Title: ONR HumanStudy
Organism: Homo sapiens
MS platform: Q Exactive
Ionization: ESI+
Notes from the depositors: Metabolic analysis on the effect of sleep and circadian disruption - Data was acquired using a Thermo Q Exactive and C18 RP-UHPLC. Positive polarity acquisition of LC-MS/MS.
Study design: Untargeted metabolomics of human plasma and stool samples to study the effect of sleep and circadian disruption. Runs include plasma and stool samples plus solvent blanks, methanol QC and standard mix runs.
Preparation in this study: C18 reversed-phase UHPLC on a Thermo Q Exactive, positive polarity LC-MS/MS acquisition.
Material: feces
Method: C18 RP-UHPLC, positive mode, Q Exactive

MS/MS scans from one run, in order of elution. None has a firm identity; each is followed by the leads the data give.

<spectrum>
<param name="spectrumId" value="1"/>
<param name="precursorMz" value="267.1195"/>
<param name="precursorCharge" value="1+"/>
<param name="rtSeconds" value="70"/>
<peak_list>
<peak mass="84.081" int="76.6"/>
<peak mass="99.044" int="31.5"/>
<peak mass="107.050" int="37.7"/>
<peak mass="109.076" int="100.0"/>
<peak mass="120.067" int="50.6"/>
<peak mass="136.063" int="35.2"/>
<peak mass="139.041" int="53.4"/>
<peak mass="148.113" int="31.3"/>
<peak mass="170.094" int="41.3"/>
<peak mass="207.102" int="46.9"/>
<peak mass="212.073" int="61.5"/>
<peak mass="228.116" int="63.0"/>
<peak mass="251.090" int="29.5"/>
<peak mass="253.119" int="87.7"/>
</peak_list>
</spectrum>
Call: Not annotated.

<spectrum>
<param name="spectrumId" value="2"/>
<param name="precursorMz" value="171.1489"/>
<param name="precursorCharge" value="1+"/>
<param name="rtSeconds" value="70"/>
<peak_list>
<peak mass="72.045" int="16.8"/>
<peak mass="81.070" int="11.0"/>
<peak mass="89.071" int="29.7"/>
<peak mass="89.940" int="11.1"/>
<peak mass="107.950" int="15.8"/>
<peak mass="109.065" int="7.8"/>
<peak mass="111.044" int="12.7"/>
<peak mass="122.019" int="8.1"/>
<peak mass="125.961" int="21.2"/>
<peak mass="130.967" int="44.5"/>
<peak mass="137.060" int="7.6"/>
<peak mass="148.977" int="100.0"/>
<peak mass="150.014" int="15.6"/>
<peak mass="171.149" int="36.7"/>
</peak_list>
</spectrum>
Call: Best ion formula, uncertain: C9H19N2O+. Some main peaks are unassigned, so the spectrum may be mixed.

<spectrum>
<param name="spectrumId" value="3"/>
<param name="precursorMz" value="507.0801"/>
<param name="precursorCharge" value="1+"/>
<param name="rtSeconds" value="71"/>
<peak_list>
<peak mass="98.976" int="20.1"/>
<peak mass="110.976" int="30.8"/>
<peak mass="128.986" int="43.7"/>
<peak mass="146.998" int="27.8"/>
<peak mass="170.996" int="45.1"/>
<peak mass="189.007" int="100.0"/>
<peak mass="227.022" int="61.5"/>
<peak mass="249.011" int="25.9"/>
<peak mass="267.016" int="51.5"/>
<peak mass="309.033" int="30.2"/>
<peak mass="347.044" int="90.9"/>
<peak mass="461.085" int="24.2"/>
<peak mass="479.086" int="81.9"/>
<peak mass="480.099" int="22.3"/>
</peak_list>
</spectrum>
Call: Likely metal adduct ion. Confidence 0.75.

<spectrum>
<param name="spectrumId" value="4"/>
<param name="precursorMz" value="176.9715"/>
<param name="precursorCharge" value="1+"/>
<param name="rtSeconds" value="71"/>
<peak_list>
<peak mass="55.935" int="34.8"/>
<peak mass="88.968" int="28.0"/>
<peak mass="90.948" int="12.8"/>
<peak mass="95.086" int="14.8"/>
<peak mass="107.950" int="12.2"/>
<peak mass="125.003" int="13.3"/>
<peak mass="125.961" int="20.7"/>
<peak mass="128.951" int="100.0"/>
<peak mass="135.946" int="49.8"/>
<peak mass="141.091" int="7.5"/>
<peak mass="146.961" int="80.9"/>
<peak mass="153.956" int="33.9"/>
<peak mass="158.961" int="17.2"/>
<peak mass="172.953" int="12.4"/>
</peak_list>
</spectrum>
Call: Likely inorganic or metal-containing ion. Confidence 0.80.

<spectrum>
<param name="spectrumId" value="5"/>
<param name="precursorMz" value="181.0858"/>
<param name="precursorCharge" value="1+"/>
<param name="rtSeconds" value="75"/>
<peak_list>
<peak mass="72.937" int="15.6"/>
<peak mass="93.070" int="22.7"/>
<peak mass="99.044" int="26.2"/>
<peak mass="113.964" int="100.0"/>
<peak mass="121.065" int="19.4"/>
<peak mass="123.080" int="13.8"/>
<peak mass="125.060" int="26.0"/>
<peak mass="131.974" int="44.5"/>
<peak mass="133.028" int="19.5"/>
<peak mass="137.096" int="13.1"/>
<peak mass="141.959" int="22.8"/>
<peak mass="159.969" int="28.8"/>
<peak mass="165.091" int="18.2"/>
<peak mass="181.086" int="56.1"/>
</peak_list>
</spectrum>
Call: The ion is C10H13O3+.

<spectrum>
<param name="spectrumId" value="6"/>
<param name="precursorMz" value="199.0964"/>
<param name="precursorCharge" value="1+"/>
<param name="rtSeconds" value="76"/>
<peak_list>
<peak mass="74.097" int="8.1"/>
<peak mass="88.968" int="8.9"/>
<peak mass="91.054" int="8.4" assignment="C7H7+"/>
<peak mass="93.070" int="16.0" assignment="C7H9+"/>
<peak mass="121.065" int="22.1" assignment="C8H9O+ loss of C2H6O3"/>
<peak mass="128.951" int="33.8"/>
<peak mass="135.945" int="11.6"/>
<peak mass="146.961" int="26.5"/>
<peak mass="149.060" int="6.6" assignment="C9H9O2+ loss of CH6O2"/>
<peak mass="153.956" int="8.2"/>
<peak mass="158.961" int="14.2"/>
<peak mass="166.062" int="10.4" assignment="C9H10O3+•"/>
<peak mass="181.086" int="100.0" assignment="C10H13O3+ loss of H2O"/>
<peak mass="182.090" int="13.1"/>
</peak_list>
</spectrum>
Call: Likely formula C10H14O4 ([M+H]+, ion C10H15O4+). Confidence 0.88.

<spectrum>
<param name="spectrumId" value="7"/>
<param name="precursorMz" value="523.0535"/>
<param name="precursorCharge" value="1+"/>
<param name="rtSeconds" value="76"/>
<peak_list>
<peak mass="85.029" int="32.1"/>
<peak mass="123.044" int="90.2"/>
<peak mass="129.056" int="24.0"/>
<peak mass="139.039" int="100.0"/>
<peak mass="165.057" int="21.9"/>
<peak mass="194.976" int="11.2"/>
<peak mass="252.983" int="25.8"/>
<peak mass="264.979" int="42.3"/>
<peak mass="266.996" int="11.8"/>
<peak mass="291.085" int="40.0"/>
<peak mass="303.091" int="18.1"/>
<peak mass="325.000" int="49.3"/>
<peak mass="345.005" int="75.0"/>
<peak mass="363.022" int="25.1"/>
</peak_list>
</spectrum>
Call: Small ions: 85.029 C4H5O2+.

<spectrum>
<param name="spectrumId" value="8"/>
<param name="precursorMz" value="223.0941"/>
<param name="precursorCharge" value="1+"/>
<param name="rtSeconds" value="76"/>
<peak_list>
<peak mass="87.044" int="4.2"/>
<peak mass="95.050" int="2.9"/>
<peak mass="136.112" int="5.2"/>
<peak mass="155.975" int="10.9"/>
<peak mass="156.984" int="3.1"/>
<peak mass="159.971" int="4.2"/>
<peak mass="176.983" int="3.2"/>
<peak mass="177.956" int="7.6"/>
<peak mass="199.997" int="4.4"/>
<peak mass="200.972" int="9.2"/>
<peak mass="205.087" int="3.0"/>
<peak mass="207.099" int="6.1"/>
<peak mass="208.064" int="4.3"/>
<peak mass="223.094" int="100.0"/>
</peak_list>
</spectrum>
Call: Small ions: 95.050 C6H7O+, 87.044 C4H7O2+.

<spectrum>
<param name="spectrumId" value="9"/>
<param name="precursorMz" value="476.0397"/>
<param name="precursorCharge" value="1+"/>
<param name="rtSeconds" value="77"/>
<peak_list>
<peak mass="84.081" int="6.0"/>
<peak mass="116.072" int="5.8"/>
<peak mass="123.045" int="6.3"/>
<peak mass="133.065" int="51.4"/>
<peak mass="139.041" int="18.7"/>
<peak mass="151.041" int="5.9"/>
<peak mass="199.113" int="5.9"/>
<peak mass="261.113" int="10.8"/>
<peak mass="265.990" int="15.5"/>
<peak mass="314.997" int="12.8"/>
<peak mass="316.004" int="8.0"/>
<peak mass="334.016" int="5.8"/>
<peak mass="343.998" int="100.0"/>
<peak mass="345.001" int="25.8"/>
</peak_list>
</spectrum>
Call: Losses from the precursor: C5H8O4 to 343.998. Small ions: 123.045 C7H7O2+, 116.072 C5H10NO2+, 84.081 C5H10N+.

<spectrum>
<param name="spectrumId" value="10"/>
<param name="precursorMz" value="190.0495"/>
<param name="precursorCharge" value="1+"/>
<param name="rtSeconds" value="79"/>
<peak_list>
<peak mass="105.963" int="21.1"/>
<peak mass="116.966" int="7.2"/>
<peak mass="130.123" int="3.1"/>
<peak mass="139.982" int="13.6"/>
<peak mass="149.952" int="4.7"/>
<peak mass="162.055" int="100.0" assignment="C9H8NO2+ loss of CO"/>
<peak mass="163.058" int="11.7"/>
<peak mass="167.963" int="3.9"/>
<peak mass="167.977" int="23.0"/>
<peak mass="190.050" int="28.1" assignment="C10H8NO3+ precursor"/>
</peak_list>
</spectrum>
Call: [M+H]+ of C10H7NO3, probably Kynurenic acid, O=C(O)c1cc(=O)c2ccccc2[nH]1. Class: Quinolines and derivatives. Confidence 0.76.
Structure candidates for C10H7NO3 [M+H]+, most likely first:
  Kynurenic acid, O=C(O)c1cc(=O)c2ccccc2[nH]1 76%
  none of these 24%

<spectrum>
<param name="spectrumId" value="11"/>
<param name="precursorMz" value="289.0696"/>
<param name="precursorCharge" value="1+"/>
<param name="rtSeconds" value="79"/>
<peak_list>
<peak mass="123.044" int="55.7" assignment="C7H7O2+"/>
<peak mass="139.039" int="100.0" assignment="C7H7O3+"/>
<peak mass="147.044" int="17.2" assignment="C9H7O2+"/>
<peak mass="151.039" int="3.6"/>
<peak mass="161.059" int="4.3" assignment="C10H9O2+"/>
<peak mass="163.039" int="3.4"/>
<peak mass="165.055" int="16.3" assignment="C9H9O3+"/>
<peak mass="207.065" int="9.1" assignment="C11H11O4+ loss of C4H2O2"/>
</peak_list>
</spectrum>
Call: Likely formula C15H12O6 ([M+H]+, ion C15H13O6+). Class: Flavonoids. Confidence 0.80.
Structure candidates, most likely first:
  O=C1C=CC(C2Oc3cc(O)cc(O)c3CC2O)=CC1=O as [M+H]+ 18%
  Epigallocatechin, Oc1cc(O)c2c(c1)OC(c1cc(O)c(O)c(O)c1)C(O)C2 as [M+H-H2O]+ 5%
  Oc1ccc2c(c1)OC1c3c(O)cc(O)cc3OC2C1O as [M+H]+ 3%
  none of these 74%

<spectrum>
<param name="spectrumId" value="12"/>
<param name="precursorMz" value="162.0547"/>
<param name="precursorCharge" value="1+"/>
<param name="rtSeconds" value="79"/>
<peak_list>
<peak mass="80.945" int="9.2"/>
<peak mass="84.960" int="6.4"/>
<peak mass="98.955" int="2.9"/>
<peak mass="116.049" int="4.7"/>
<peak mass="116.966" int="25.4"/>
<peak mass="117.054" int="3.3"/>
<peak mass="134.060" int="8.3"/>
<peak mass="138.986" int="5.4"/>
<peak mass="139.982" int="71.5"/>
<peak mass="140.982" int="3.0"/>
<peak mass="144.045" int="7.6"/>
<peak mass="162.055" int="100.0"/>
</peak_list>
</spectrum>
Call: The ion is C9H8NO2+. May be an in-source fragment.

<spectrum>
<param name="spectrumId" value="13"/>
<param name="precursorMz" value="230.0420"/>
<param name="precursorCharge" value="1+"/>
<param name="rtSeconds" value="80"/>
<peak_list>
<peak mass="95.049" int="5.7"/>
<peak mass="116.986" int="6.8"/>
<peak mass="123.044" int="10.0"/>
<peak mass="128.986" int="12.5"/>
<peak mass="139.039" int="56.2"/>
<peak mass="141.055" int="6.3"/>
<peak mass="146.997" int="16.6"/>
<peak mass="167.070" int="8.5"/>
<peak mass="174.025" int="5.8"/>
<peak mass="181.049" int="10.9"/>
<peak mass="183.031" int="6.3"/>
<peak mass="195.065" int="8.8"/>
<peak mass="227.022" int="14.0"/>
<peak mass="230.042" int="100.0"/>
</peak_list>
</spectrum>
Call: Not annotated.

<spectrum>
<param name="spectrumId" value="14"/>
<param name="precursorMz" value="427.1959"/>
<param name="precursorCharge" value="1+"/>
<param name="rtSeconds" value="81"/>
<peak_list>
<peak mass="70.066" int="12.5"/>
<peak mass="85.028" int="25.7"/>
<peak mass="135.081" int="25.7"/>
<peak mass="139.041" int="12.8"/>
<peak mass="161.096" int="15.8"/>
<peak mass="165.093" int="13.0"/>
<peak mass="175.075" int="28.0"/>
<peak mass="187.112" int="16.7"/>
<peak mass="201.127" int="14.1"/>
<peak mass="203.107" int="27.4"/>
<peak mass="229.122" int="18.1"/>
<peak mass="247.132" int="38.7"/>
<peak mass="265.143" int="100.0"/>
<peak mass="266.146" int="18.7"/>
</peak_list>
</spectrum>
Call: Losses from the precursor: C6H10O5 to 265.143, C6H12O6 to 247.132. Small ions: 85.028 C4H5O2+, 70.066 C4H8N+.

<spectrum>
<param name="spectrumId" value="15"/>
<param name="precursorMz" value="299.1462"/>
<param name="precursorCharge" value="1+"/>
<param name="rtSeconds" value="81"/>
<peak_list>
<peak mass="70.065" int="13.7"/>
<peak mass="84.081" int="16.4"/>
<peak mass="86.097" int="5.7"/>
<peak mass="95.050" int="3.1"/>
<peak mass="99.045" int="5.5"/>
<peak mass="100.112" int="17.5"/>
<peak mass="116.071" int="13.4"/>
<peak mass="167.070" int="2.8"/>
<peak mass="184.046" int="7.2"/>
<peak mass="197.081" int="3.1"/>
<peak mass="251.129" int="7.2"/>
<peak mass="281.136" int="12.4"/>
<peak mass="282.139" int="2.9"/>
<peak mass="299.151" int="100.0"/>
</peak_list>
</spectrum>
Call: Tentative formulas, best first: C10H23N2O8+ (score 0.41, explains 84%). Losses from the precursor: H2O to 281.136. Small ions: 116.071 C5H10NO2+, 100.112 C6H14N+, 99.045 C5H7O2+, 95.050 C6H7O+, 86.097 C5H12N+, 84.081 C5H10N+, 70.065 C4H8N+.

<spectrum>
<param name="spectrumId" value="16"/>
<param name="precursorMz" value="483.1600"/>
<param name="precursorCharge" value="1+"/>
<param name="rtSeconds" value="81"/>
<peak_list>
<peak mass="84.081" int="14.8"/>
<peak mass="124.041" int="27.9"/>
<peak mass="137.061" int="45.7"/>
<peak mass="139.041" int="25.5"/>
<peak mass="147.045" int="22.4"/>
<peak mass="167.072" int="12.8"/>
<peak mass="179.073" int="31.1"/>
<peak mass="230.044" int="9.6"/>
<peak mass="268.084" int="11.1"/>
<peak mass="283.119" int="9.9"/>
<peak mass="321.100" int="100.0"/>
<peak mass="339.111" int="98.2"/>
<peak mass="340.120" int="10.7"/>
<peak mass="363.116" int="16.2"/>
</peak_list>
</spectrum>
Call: Small ions: 84.081 C5H10N+.

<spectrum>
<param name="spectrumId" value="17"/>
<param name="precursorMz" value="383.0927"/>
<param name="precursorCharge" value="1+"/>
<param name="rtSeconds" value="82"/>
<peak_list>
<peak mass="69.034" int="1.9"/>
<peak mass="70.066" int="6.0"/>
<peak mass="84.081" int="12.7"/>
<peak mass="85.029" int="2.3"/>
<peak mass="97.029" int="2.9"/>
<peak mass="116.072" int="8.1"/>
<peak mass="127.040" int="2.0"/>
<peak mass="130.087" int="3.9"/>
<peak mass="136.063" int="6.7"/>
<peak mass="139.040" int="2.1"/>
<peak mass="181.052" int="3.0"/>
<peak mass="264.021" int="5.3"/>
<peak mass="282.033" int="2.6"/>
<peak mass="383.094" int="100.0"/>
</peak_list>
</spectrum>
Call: Small ions: 97.029 C5H5O2+, 85.029 C4H5O2+, 84.081 C5H10N+, 70.066 C4H8N+, 69.034 C4H5O+.

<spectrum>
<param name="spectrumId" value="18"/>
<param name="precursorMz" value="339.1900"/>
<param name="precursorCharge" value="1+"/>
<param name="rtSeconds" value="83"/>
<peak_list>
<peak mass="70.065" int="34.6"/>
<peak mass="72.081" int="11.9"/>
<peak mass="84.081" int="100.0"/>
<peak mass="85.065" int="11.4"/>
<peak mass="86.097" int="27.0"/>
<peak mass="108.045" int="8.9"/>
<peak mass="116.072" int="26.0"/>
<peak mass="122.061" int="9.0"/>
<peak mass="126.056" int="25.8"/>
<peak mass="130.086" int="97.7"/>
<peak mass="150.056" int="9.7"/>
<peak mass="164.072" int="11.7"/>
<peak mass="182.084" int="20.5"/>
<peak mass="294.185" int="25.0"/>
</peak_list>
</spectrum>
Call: Tentative formulas, best first: C17H27N2O5+ (score 0.09, explains 72%). Small ions: 122.061 C7H8NO+, 108.045 C6H6NO+, 86.097 C5H12N+, 85.065 C5H9O+, 84.081 C5H10N+, 72.081 C4H10N+, 70.065 C4H8N+.

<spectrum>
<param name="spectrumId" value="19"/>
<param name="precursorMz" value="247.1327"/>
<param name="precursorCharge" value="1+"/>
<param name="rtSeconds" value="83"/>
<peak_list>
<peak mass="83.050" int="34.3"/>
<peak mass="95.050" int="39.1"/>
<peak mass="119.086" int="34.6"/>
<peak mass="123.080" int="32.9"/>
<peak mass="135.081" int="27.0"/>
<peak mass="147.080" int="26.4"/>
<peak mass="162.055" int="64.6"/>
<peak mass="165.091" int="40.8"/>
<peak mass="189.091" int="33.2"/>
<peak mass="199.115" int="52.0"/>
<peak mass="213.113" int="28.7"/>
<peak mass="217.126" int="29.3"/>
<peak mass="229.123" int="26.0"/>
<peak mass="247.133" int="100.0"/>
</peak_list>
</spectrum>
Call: Losses from the precursor: H2O to 229.123. Small ions: 119.086 C9H11+, 95.050 C6H7O+, 83.050 C5H7O+.

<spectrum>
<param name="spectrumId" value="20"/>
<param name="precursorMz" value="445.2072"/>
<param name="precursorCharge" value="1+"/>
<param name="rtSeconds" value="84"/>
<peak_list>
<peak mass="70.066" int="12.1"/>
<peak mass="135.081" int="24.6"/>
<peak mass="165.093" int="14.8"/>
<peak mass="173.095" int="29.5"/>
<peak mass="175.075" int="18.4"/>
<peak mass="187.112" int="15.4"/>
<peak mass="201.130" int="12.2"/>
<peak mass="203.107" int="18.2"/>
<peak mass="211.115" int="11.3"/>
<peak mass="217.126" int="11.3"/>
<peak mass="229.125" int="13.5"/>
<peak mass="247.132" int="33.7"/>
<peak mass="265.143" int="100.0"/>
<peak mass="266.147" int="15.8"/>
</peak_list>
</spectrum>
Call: Losses from the precursor: C6H12O6 to 265.143. Small ions: 70.066 C4H8N+.

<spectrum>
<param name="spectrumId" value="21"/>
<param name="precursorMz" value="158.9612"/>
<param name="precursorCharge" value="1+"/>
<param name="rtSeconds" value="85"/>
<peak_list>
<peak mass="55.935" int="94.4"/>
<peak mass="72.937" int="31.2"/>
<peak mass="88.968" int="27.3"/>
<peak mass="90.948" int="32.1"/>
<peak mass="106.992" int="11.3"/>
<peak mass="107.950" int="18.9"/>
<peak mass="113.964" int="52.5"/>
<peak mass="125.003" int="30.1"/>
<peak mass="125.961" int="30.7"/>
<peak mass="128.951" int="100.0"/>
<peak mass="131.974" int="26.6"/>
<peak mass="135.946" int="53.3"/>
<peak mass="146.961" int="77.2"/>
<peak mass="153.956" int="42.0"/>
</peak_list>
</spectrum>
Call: Likely inorganic or metal-containing ion. Confidence 0.80.

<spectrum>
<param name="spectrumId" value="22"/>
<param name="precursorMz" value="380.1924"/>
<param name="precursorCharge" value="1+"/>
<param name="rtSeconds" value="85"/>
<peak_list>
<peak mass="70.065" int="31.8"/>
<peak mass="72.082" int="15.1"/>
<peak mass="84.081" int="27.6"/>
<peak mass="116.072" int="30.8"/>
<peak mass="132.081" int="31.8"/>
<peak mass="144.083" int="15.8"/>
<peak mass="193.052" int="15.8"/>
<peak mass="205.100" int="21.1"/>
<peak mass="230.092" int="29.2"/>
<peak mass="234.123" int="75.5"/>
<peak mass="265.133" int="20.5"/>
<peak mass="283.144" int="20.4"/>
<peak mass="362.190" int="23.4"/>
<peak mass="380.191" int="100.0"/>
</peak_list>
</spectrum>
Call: Small ions: 132.081 C9H10N+, 84.081 C5H10N+, 72.082 C4H10N+, 70.065 C4H8N+.

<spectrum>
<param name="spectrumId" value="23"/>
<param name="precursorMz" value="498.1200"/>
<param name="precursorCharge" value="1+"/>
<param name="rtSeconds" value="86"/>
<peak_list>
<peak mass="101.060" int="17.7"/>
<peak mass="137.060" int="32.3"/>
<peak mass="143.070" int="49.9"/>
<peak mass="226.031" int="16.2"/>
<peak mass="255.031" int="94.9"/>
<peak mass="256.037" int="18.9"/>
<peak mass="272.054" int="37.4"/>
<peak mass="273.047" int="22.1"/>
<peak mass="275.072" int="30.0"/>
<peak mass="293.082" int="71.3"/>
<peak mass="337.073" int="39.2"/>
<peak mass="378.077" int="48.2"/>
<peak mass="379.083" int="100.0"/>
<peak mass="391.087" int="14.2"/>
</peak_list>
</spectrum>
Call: Small ions: 101.060 C5H9O2+.

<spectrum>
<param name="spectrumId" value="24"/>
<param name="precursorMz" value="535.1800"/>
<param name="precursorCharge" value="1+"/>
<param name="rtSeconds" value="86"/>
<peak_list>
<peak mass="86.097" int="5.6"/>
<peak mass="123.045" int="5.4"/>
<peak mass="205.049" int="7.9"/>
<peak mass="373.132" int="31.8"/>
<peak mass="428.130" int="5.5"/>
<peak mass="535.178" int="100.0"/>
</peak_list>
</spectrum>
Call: Small ions: 123.045 C7H7O2+, 86.097 C5H12N+.

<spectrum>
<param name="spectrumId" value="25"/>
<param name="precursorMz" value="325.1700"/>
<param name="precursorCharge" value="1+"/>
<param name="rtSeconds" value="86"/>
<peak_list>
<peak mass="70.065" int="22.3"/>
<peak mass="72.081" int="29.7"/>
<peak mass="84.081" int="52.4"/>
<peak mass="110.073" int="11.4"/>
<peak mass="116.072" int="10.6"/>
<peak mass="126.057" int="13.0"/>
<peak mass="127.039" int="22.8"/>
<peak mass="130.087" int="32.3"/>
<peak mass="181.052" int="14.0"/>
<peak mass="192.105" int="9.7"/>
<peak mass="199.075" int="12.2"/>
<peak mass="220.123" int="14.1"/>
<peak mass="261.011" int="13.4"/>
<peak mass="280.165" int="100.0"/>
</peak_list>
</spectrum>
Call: Small ions: 84.081 C5H10N+, 72.081 C4H10N+, 70.065 C4H8N+.

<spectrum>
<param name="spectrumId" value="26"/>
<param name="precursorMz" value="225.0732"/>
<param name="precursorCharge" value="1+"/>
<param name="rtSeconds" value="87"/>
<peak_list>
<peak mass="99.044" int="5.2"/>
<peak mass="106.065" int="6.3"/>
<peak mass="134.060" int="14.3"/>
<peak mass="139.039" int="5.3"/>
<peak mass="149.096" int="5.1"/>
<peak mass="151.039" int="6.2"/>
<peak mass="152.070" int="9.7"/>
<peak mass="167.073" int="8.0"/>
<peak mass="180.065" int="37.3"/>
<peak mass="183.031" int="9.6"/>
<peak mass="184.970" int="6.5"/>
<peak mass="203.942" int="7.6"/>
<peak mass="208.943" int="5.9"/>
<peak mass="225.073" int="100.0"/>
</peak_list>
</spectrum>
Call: Best ion formula, uncertain: C9H14NaO5+.

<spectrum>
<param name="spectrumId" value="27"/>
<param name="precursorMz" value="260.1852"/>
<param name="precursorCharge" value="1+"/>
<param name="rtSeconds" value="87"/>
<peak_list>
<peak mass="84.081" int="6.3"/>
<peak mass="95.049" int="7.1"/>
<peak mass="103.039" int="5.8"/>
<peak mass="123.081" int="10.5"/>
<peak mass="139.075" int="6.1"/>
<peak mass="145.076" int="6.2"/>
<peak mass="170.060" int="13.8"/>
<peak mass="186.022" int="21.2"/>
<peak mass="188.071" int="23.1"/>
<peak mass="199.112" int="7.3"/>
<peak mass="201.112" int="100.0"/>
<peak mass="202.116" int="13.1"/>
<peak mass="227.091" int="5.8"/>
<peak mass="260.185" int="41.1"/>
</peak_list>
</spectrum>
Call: Tentative formulas, best first: C13H26NO4+ (score 0.10, explains 61%). Losses from the precursor: C3H9N to 201.112. Small ions: 145.076 C9H9N2+, 103.039 C4H7O3+, 84.081 C5H10N+.

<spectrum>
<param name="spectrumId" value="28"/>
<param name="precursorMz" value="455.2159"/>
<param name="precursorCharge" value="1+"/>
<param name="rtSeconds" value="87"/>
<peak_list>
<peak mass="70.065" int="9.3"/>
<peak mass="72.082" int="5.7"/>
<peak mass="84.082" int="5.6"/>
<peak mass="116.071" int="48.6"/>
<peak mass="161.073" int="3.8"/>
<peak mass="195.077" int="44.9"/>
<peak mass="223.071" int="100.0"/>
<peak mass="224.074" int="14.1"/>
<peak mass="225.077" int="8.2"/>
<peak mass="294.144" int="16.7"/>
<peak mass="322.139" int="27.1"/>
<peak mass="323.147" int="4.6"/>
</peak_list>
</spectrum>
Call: Small ions: 116.071 C5H10NO2+, 84.082 C5H10N+, 72.082 C4H10N+, 70.065 C4H8N+.

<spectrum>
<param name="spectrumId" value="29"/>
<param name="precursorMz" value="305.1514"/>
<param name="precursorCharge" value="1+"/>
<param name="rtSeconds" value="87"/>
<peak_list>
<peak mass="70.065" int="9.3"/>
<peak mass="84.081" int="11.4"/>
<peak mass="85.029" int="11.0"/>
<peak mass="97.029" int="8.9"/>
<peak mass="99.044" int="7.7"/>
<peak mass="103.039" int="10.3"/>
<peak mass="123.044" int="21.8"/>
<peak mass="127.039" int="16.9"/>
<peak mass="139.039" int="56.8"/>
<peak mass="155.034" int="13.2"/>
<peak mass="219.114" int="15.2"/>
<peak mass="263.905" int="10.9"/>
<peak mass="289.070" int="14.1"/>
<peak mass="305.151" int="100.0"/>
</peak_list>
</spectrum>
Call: Small ions: 103.039 C4H7O3+, 85.029 C4H5O2+, 84.081 C5H10N+, 70.065 C4H8N+.
